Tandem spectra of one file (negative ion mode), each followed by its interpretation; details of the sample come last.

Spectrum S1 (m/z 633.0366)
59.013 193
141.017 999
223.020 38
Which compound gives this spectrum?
Probably not a sample metabolite as such: salt cluster ion, C16H24O16Na7-. Confidence 0.83. Retention 981 s.

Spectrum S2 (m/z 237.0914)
79.957 92
106.981 9 C2H3O3S-
237.092 999 C8H17N2O4S- precursor
Annotation?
4-(2-Hydroxyethyl)-1-piperazineethanesulfonic acid, O=S(=O)(O)CCN1CCN(CCO)CC1; C8H18N2O4S, [M-H]-. No standard was run. Likely class: Diazinanes. Confidence 0.94. Retention 982 s.
Candidates for C8H18N2O4S [M-H]-, with the chance of each: 4-(2-Hydroxyethyl)-1-piperazineethanesulfonic acid, O=S(=O)(O)CCN1CCN(CCO)CC1, p=0.94 | other, p=0.06

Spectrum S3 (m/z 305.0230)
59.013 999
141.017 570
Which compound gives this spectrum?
Probably not a sample metabolite as such: salt cluster ion, C8H12O8Na3-. Confidence 0.97. Retention 984 s.

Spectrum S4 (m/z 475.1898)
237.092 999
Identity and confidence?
Ion formula probably C16H35N4O8S2-. Confidence 0.84. Retention 979 s.

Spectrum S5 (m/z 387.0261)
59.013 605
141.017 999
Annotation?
Probably not a sample metabolite as such: salt cluster ion, C10H15O10Na4-. Confidence 0.86. Retention 978 s.

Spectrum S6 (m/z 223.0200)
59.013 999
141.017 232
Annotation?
Probably not a sample metabolite as such: salt cluster ion, C6H9O6Na2-. Confidence 0.97. Retention 980 s.

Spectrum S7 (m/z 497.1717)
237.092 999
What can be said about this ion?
Ion formula probably C16H34N4NaO8S2-. This ion alone may not settle the call. Confidence 0.82. Retention 980 s.

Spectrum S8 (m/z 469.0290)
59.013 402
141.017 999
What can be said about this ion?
Probably not a sample metabolite as such: salt cluster ion, C12H18O12Na5-. Confidence 0.65. Retention 980 s.

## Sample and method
Source: Mus musculus
Instrument: Thermo Exactive Plus Orbitrap
Study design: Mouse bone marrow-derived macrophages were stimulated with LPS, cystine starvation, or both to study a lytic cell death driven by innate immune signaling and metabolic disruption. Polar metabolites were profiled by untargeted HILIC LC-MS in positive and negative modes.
Sample metadata: treatment: cystine starvation; time: 9 h; material: bone marrow-derived macrophages; genotype: wild type; method: HILIC, negative mode
Study: Innate immune and metabolic signaling retain damaged mitochondria at cell membranes for mitoxyperilysis
